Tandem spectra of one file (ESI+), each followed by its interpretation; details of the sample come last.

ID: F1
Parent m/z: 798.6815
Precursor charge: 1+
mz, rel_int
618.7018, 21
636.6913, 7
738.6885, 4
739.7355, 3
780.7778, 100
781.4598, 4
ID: Ion formula C47H92NO8+; adduct and structure open. A better scan would help confirm this. Much of the strong signal is not assigned to this ion. tR 24.0 min.

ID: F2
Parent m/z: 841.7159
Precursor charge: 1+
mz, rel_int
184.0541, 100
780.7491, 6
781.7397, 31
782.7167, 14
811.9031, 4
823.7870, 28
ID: Tentative composition C49H98N2O6P+. A better scan would help confirm this. Much of the strong signal is not assigned to this ion. tR 24.1 min.

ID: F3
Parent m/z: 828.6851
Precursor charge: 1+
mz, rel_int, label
184.0288, 100, C8H9O3P+•
633.6578, 4, 
768.5790, 9, 
769.6756, 4, 
798.4335, 43, 
799.3492, 23, 
810.7653, 4, 
811.5688, 5, 
819.1653, 4, 
ID: Tentative composition C48H95NO7P+. A better scan would help confirm this. Confidence 0.79. tR 24.2 min.

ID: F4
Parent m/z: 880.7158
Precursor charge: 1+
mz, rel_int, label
184.0364, 100, C4H11NO5P+
579.6860, 5, 
592.4666, 4, 
607.6014, 3, 
696.5215, 4, 
697.7057, 4, C45H93O4+
820.6599, 13, C49H91NO6P+ loss of C3H8O
821.6402, 14, C49H90O7P+ loss of C3H9N
862.7386, 7, 
880.7156, 42, C52H99NO7P+ (precursor)
ID: Likely the lipid PC O-44:4 (C52H98NO7P, [M+H]+). A better scan would help confirm this. Confidence 0.83. tR 24.3 min.

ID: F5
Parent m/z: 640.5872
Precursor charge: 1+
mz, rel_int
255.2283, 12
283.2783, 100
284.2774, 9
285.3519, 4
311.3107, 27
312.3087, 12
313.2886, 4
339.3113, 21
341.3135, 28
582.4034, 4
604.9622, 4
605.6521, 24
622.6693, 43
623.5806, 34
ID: Tentative composition C39H78NO5+. A better scan would help confirm this. Much of the strong signal is not assigned to this ion. tR 24.3 min.

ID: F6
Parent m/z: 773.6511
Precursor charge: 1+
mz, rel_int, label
184.0737, 4, C5H15NO4P+
264.2690, 56, C18H34N+
392.3896, 23, C26H50NO+
614.6241, 100, C42H80NO+
632.6352, 49, C42H82NO2+
ID: Likely the lipid PE-Cer 42:1;O2 (C44H89N2O6P, [M+H]+). Confidence 0.73. tR 24.3 min.

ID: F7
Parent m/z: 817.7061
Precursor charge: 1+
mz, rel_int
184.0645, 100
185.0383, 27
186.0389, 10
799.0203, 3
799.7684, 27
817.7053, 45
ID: Tentatively the lipid SM 42:1;O2 (C47H95N2O6P, [M+H]+). The selected precursor is its M+2 isotope peak. Confidence 0.50. tR 24.4 min.

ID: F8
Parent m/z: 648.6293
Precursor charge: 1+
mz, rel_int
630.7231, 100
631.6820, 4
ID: Tentative composition C42H82NO3+. Much of the strong signal is not assigned to this ion. tR 24.4 min.

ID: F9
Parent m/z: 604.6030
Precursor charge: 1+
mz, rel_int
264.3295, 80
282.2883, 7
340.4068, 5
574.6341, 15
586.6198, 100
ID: Ion formula C40H78NO2+; adduct and structure open. A better scan would help confirm this. Much of the strong signal is not assigned to this ion. tR 24.5 min.

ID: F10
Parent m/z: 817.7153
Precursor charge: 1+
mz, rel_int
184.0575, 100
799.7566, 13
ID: Tentative composition C47H98N2O6P+. A better scan would help confirm this. Much of the strong signal is not assigned to this ion. tR 24.5 min.

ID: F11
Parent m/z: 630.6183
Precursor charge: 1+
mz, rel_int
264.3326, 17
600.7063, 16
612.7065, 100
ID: Ion formula C42H80NO2+; adduct and structure open. A better scan would help confirm this. Much of the strong signal is not assigned to this ion. tR 24.6 min.

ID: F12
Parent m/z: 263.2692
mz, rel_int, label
104.9922, 11, 
132.1385, 100, C7H18NO+
245.1537, 3, 
ID: Tentative composition C14H35N2O2+. Confidence 0.74. tR 24.7 min.

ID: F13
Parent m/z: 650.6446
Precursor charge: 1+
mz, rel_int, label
264.2692, 7, C18H34N+
265.2535, 4, 
266.2850, 17, C18H36N+
268.3006, 3, 
282.2800, 8, C18H36NO+
284.2957, 33, C18H38NO+
300.2906, 12, C18H38NO2+
302.3062, 8, C18H40NO2+
366.3742, 3, 
368.3895, 4, 
614.6252, 7, C42H80NO+ loss of 2 H2O
632.6360, 100, C42H82NO2+ loss of H2O
650.6462, 38, C42H84NO3+ (precursor)
ID: Tentatively the lipid Cer 42:1;O2 (C42H83NO3, [M+H]+). Confidence 0.66. tR 24.8 min.

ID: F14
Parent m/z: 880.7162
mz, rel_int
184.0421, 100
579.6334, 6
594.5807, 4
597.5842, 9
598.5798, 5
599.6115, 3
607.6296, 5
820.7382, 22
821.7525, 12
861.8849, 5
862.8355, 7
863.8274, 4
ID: Tentative composition C52H99NO7P+. A better scan would help confirm this. tR 24.8 min.

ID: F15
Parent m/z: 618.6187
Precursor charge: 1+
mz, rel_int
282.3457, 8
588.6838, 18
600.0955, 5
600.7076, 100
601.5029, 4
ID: Ion formula C41H80NO2+; adduct and structure open. A better scan would help confirm this. Much of the strong signal is not assigned to this ion. tR 24.9 min.

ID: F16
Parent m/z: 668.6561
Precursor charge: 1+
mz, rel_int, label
264.2692, 20, C18H34N+
265.2532, 7, C18H33O+
282.2800, 30, C18H36NO+
283.2639, 98, C18H35O2+
284.2674, 4, 
300.2905, 29, C18H38NO2+
311.2951, 100, C20H39O2+
312.2986, 6, 
318.3008, 14, C18H40NO3+
368.3896, 8, C24H50NO+
632.6361, 11, C42H82NO2+ loss of 2 H2O
650.6461, 54, C42H84NO3+ loss of H2O
ID: Likely the lipid Cer 42:0;O3 (C42H85NO4, [M+H]+). Confidence 0.75. tR 24.9 min.

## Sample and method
Acquired on: LTQ Velos ETD
Run type: pooled QC
Method: LC-MS/MS lipidomics positive mode
Dataset: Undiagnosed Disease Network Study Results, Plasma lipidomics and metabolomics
